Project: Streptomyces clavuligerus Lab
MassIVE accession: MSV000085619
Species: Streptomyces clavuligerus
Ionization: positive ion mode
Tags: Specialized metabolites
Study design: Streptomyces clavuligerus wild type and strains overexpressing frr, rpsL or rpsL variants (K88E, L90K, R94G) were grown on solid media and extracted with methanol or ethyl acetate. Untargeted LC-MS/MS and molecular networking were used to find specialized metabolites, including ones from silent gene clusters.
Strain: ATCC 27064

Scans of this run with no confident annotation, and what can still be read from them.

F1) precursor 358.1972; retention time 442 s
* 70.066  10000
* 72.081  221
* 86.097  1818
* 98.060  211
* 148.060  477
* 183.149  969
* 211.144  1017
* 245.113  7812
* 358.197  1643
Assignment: Tentatively Ile-Pro-Glu, CCC(C)C(N)C(=O)N1CCCC1C(=O)NC(CCC(=O)O)C(=O)O or a related isomer (C16H27N3O6, [M+H]+). Confidence 0.53.
Peak formulas, by exact mass: 358.197 C16H28N3O6+ precursor; 245.113 C10H17N2O5+; 211.144 C11H19N2O2+; 183.149 C10H19N2O+; 148.060 C5H10NO4+; 86.097 C5H12N+; 70.066 C4H8N+
Chance of each structure for C16H27N3O6 [M+H]+: Ile-Pro-Glu, CCC(C)C(N)C(=O)N1CCCC1C(=O)NC(CCC(=O)O)C(=O)O: 13%; Leu-Pro-Glu, CC(C)CC(N)C(=O)N1CCCC1C(=O)NC(CCC(=O)O)C(=O)O: 10%; something else: 77%

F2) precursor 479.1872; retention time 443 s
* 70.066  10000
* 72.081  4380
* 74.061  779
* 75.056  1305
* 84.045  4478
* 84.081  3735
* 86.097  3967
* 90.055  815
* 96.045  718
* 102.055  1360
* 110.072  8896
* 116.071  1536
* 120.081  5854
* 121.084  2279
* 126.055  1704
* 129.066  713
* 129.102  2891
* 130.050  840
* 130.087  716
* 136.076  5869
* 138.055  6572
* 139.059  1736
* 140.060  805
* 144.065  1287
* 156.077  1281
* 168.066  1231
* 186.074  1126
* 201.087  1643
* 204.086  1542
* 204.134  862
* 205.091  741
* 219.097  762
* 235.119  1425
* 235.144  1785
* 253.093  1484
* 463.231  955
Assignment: Tentative composition C19H31N2O12+. Confidence 0.60.
Peak formulas, by exact mass: 253.093 C9H17O8+; 235.144 C13H19N2O2+; 204.086 C8H14NO5+; 201.087 C8H13N2O4+; 168.066 C8H10NO3+; 144.065 C6H10NO3+; 138.055 C7H8NO2+; 136.076 C8H10NO+; 130.087 C6H12NO2+; 130.050 C5H8NO3+; 129.102 C6H13N2O+; 129.066 C5H9N2O2+; 126.055 C6H8NO2+; 120.081 C8H10N+; 116.071 C5H10NO2+; 102.055 C4H8NO2+; 96.045 C5H6NO+; 90.055 C3H8NO2+; 86.097 C5H12N+; 84.081 C5H10N+; 84.045 C4H6NO+; 75.056 C2H7N2O+; 74.061 C3H8NO+; 72.081 C4H10N+; 70.066 C4H8N+

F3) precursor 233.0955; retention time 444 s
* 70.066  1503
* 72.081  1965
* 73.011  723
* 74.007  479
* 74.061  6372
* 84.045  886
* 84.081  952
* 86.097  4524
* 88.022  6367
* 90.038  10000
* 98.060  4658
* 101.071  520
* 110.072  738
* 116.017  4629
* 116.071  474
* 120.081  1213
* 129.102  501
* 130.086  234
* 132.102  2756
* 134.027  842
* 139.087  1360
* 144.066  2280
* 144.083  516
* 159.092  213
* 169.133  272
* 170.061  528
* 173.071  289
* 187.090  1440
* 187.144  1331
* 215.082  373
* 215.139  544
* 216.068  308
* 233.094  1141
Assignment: Ion C9H17N2O3S+, likely [M+H]+ of C9H16N2O3S; structure open. Likely class: Carboxylic acids and derivatives. Confidence 0.82.
Peak formulas, by exact mass: 233.094 C9H17N2O3S+ precursor; 187.090 C8H15N2OS+; 144.066 C6H10NO3+; 139.087 C7H11N2O+; 134.027 C4H8NO2S+; 132.102 C6H14NO2+; 129.102 C6H13N2O+; 120.081 C8H10N+; 116.071 C5H10NO2+; 116.017 C4H6NOS+; 101.071 C4H9N2O+; 98.060 C5H8NO+; 90.038 C3H8NS+; 88.022 C3H6NS+; 86.097 C5H12N+; 84.081 C5H10N+; 84.045 C4H6NO+; 74.061 C3H8NO+; 74.007 C2H4NS+; 73.011 C3H5S+; 72.081 C4H10N+; 70.066 C4H8N+

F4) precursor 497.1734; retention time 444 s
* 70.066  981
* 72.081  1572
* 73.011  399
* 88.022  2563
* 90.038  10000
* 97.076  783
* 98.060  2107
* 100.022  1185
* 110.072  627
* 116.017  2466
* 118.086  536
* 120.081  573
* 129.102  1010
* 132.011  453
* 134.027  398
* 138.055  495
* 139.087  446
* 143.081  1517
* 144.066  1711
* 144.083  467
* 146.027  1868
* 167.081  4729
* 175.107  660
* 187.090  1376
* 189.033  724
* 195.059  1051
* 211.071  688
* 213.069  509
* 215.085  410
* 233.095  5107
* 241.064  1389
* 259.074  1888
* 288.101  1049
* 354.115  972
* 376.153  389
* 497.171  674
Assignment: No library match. Candidate ion formulas, none certain: C26H29N2O6S+ (score 0.34, explains 88%). Fragments with one fitting formula: 167.081 C8H11N2O2+, 144.066 C6H10NO3+, 143.081 C6H11N2O2+, 129.102 C6H13N2O+, 120.081 C8H10N+, 118.086 C5H12NO2+, 110.072 C5H8N3+, 98.060 C5H8NO+, 97.076 C5H9N2+.

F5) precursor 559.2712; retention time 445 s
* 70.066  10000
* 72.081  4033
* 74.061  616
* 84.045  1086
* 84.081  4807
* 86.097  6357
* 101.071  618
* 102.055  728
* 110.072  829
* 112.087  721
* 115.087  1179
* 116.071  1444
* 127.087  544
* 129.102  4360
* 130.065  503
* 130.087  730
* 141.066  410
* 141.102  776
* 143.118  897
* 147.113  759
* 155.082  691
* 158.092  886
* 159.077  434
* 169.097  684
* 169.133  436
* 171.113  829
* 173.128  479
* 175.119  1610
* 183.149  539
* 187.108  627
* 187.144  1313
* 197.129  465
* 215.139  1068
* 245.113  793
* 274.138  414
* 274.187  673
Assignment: Tentative composition C23H39N6O10+. Confidence 0.68.
Peak formulas, by exact mass: 245.113 C10H17N2O5+; 215.139 C10H19N2O3+; 197.129 C10H17N2O2+; 187.144 C9H19N2O2+; 187.108 C8H15N2O3+; 183.149 C10H19N2O+; 175.119 C6H15N4O2+; 173.128 C8H17N2O2+; 171.113 C8H15N2O2+; 169.133 C9H17N2O+; 169.097 C8H13N2O2+; 159.077 C6H11N2O3+; 158.092 C6H12N3O2+; 155.082 C7H11N2O2+; 147.113 C6H15N2O2+; 143.118 C7H15N2O+; 141.102 C7H13N2O+; 141.066 C6H9N2O2+; 130.087 C6H12NO2+; 130.065 C9H8N+; 129.102 C6H13N2O+; 127.087 C6H11N2O+; 116.071 C5H10NO2+; 115.087 C5H11N2O+; 112.087 C5H10N3+; 110.072 C5H8N3+; 102.055 C4H8NO2+; 101.071 C4H9N2O+; 86.097 C5H12N+; 84.081 C5H10N+; 84.045 C4H6NO+; 74.061 C3H8NO+; 72.081 C4H10N+; 70.066 C4H8N+

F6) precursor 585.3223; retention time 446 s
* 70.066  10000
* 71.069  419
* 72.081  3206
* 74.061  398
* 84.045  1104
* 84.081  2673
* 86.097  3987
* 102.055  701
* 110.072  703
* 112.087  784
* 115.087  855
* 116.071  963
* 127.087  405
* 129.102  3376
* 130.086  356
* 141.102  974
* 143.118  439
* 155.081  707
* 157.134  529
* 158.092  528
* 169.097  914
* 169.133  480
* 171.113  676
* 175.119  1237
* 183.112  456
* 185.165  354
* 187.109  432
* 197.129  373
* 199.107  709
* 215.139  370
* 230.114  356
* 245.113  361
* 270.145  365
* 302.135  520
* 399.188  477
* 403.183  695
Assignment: Tentative composition C26H45N6O9+. This spectrum alone may not be enough to confirm it. Confidence 0.65.
Peak formulas, by exact mass: 403.183 C16H27N4O8+; 399.188 C17H27N4O7+; 302.135 C12H20N3O6+; 187.109 C8H15N2O3+; 175.119 C6H15N4O2+; 171.113 C8H15N2O2+; 169.133 C9H17N2O+; 169.097 C8H13N2O2+; 158.092 C6H12N3O2+; 157.134 C8H17N2O+; 155.081 C7H11N2O2+; 143.118 C7H15N2O+; 141.102 C7H13N2O+; 129.102 C6H13N2O+; 127.087 C6H11N2O+; 116.071 C5H10NO2+; 115.087 C5H11N2O+; 112.087 C5H10N3+; 110.072 C5H8N3+; 102.055 C4H8NO2+; 86.097 C5H12N+; 84.081 C5H10N+; 84.045 C4H6NO+; 72.081 C4H10N+; 70.066 C4H8N+

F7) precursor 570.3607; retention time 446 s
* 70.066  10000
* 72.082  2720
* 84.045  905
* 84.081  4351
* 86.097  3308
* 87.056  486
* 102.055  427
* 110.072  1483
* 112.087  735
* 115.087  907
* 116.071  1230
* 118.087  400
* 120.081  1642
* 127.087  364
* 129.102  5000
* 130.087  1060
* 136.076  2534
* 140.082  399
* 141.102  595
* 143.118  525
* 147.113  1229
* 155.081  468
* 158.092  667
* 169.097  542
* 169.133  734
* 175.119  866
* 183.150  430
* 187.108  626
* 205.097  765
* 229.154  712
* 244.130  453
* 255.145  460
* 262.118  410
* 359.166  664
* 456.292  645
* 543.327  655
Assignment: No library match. No confident formula. Fragments with one fitting formula: 147.113 C6H15N2O2+, 136.076 C8H10NO+, 130.087 C6H12NO2+, 129.102 C6H13N2O+, 120.081 C8H10N+, 116.071 C5H10NO2+, 115.087 C5H11N2O+, 112.087 C5H10N3+, 110.072 C5H8N3+, 86.097 C5H12N+, 84.081 C5H10N+.

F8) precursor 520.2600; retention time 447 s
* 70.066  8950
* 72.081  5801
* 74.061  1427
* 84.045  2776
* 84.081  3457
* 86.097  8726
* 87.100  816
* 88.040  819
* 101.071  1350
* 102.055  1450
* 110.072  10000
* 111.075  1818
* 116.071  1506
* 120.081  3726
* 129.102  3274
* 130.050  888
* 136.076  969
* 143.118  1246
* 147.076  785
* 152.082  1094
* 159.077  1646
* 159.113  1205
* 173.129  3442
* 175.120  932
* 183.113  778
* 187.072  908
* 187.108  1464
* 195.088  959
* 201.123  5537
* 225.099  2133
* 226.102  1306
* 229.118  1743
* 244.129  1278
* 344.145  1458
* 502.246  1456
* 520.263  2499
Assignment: Tentative composition C21H38N5O10+. Another ion of the same compound would help confirm this. Confidence 0.60.
Peak formulas, by exact mass: 520.263 C21H38N5O10+ precursor; 244.129 C10H18N3O4+; 229.118 C10H17N2O4+; 225.099 C9H13N4O3+; 201.123 C9H17N2O3+; 195.088 C8H11N4O2+; 187.108 C8H15N2O3+; 187.072 C7H11N2O4+; 183.113 C9H15N2O2+; 175.120 C6H15N4O2+; 173.129 C8H17N2O2+; 159.113 C7H15N2O2+; 159.077 C6H11N2O3+; 152.082 C7H10N3O+; 147.076 C5H11N2O3+; 143.118 C7H15N2O+; 136.076 C8H10NO+; 130.050 C5H8NO3+; 129.102 C6H13N2O+; 120.081 C8H10N+; 116.071 C5H10NO2+; 110.072 C5H8N3+; 102.055 C4H8NO2+; 101.071 C4H9N2O+; 88.040 C3H6NO2+; 86.097 C5H12N+; 84.081 C5H10N+; 84.045 C4H6NO+; 74.061 C3H8NO+; 72.081 C4H10N+; 70.066 C4H8N+

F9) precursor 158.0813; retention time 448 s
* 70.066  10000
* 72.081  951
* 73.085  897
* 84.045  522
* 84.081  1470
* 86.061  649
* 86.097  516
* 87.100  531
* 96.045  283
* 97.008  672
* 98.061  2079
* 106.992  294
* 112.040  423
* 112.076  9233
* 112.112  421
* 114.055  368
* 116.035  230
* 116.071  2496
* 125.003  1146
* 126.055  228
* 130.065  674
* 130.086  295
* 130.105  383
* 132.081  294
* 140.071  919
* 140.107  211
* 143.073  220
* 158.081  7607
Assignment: Likely N-acetylproline, CC(=O)N1CCCC1C(=O)O (C7H11NO3, [M+H]+). Confidence 0.79.
Peak formulas, by exact mass: 158.081 C7H12NO3+ precursor; 140.071 C7H10NO2+; 116.071 C5H10NO2+; 112.076 C6H10NO+; 112.040 C5H6NO2+; 98.061 C5H8NO+; 86.097 C5H12N+; 86.061 C4H8NO+; 84.081 C5H10N+; 84.045 C4H6NO+; 72.081 C4H10N+; 70.066 C4H8N+ pyrrolinium (proline/pyrrolidine immonium)
Chance of each structure for C7H11NO3 [M+H]+: N-acetylproline, CC(=O)N1CCCC1C(=O)O: 79%; something else: 21%

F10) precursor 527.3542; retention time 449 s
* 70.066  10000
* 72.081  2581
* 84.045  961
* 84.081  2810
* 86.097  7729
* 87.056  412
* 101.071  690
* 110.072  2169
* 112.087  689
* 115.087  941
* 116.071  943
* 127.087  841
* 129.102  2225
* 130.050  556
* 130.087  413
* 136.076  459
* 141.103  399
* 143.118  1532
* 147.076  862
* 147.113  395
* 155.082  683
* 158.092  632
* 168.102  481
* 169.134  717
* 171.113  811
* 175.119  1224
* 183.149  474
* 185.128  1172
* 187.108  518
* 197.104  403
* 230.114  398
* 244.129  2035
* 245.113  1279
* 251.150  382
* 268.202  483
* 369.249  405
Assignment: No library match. No confident formula. Fragments with one fitting formula: 171.113 C8H15N2O2+, 169.134 C9H17N2O+, 158.092 C6H12N3O2+, 155.082 C7H11N2O2+, 147.076 C5H11N2O3+, 143.118 C7H15N2O+, 130.050 C5H8NO3+, 129.102 C6H13N2O+, 127.087 C6H11N2O+, 116.071 C5H10NO2+, 115.087 C5H11N2O+, 112.087 C5H10N3+, 110.072 C5H8N3+, 101.071 C4H9N2O+, 86.097 C5H12N+, 84.081 C5H10N+, 84.045 C4H6NO+.

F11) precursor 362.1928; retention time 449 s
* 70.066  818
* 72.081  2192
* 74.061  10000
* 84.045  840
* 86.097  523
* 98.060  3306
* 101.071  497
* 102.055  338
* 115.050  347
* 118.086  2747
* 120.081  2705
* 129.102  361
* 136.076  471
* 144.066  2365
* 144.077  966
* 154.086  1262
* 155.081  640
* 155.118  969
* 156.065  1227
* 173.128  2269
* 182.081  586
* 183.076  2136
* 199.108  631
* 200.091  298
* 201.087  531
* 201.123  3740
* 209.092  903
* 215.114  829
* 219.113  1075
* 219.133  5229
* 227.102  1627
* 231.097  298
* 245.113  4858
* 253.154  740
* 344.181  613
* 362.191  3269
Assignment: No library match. No confident formula. Fragments with one fitting formula: 173.128 C8H17N2O2+, 156.065 C7H10NO3+, 155.118 C8H15N2O+, 155.081 C7H11N2O2+, 154.086 C8H12NO2+, 144.077 C5H10N3O2+, 144.066 C6H10NO3+, 120.081 C8H10N+, 118.086 C5H12NO2+, 98.060 C5H8NO+, 86.097 C5H12N+, 84.045 C4H6NO+, 74.061 C3H8NO+.

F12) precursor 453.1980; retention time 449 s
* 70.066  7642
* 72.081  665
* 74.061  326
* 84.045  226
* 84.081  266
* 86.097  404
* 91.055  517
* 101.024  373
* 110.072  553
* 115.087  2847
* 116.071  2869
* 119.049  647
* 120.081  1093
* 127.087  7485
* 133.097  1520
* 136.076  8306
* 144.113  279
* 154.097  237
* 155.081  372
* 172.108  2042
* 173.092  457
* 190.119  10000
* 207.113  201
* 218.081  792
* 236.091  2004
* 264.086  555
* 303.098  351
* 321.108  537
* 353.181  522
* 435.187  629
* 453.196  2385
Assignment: Ion C20H29N4O8+, likely [M+H]+ of C20H28N4O8; structure open. Likely class: Polypeptides. Confidence 0.76.
Peak formulas, by exact mass: 453.196 C20H29N4O8+ precursor; 321.108 C15H17N2O6+; 264.086 C13H14NO5+; 236.091 C12H14NO4+; 218.081 C12H12NO3+; 190.119 C7H16N3O3+; 173.092 C7H13N2O3+; 172.108 C7H14N3O2+; 136.076 C8H10NO+; 133.097 C5H13N2O2+; 127.087 C6H11N2O+; 120.081 C8H10N+; 119.049 C8H7O+; 116.071 C5H10NO2+; 115.087 C5H11N2O+; 110.072 C5H8N3+; 91.055 C7H7+; 86.097 C5H12N+; 72.081 C4H10N+; 70.066 C4H8N+

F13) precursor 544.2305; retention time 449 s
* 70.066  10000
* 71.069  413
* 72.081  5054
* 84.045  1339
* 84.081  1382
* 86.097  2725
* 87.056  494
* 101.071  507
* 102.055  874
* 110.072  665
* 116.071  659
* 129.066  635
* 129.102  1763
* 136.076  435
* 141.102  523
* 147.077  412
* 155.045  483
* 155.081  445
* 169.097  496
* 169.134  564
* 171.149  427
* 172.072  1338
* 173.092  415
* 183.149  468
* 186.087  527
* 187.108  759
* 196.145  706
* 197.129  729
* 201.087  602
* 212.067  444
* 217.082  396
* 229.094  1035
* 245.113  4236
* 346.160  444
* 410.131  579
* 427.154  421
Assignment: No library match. No confident formula. Fragments with one fitting formula: 172.072 C6H10N3O3+, 169.134 C9H17N2O+, 141.102 C7H13N2O+, 129.102 C6H13N2O+, 129.066 C5H9N2O2+, 116.071 C5H10NO2+, 110.072 C5H8N3+, 102.055 C4H8NO2+, 101.071 C4H9N2O+, 86.097 C5H12N+, 84.081 C5H10N+, 84.045 C4H6NO+.

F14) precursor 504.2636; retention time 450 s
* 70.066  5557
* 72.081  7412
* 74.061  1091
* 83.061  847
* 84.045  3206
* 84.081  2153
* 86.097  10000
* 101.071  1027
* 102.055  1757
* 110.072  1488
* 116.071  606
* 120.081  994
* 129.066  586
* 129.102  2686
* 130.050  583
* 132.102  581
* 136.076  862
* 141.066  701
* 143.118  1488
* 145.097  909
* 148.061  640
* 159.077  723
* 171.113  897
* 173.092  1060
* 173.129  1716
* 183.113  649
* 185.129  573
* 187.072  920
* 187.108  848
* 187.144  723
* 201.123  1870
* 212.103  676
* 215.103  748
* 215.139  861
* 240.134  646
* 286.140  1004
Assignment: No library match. No confident formula. Fragments with one fitting formula: 173.129 C8H17N2O2+, 173.092 C7H13N2O3+, 171.113 C8H15N2O2+, 159.077 C6H11N2O3+, 148.061 C5H10NO4+, 145.097 C6H13N2O2+, 143.118 C7H15N2O+, 141.066 C6H9N2O2+, 136.076 C8H10NO+, 132.102 C6H14NO2+, 130.050 C5H8NO3+, 129.102 C6H13N2O+, 129.066 C5H9N2O2+, 120.081 C8H10N+, 116.071 C5H10NO2+, 110.072 C5H8N3+, 102.055 C4H8NO2+, 101.071 C4H9N2O+, 86.097 C5H12N+, 84.081 C5H10N+, 84.045 C4H6NO+, 83.061 C4H7N2+, 74.061 C3H8NO+.

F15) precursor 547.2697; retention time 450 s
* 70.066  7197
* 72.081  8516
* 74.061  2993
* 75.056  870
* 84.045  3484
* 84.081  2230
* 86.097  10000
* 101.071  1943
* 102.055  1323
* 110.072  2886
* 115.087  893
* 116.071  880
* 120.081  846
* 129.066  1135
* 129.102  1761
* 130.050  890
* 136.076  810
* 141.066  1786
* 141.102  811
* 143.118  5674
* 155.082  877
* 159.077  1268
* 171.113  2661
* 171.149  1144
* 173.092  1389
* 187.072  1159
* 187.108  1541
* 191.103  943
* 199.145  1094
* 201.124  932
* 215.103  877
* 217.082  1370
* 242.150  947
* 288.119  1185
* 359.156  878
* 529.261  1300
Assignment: Tentative composition C22H39N6O10+. Confidence 0.55.
Peak formulas, by exact mass: 359.156 C14H23N4O7+; 288.119 C11H18N3O6+; 242.150 C11H20N3O3+; 217.082 C8H13N2O5+; 215.103 C9H15N2O4+; 201.124 C9H17N2O3+; 199.145 C10H19N2O2+; 191.103 C7H15N2O4+; 187.108 C8H15N2O3+; 187.072 C7H11N2O4+; 173.092 C7H13N2O3+; 171.149 C9H19N2O+; 171.113 C8H15N2O2+; 159.077 C6H11N2O3+; 155.082 C7H11N2O2+; 143.118 C7H15N2O+; 141.102 C7H13N2O+; 141.066 C6H9N2O2+; 136.076 C8H10NO+; 130.050 C5H8NO3+; 129.102 C6H13N2O+; 129.066 C5H9N2O2+; 120.081 C8H10N+; 116.071 C5H10NO2+; 115.087 C5H11N2O+; 110.072 C5H8N3+; 102.055 C4H8NO2+; 101.071 C4H9N2O+; 86.097 C5H12N+; 84.081 C5H10N+; 84.045 C4H6NO+; 75.056 C2H7N2O+; 74.061 C3H8NO+; 72.081 C4H10N+; 70.066 C4H8N+
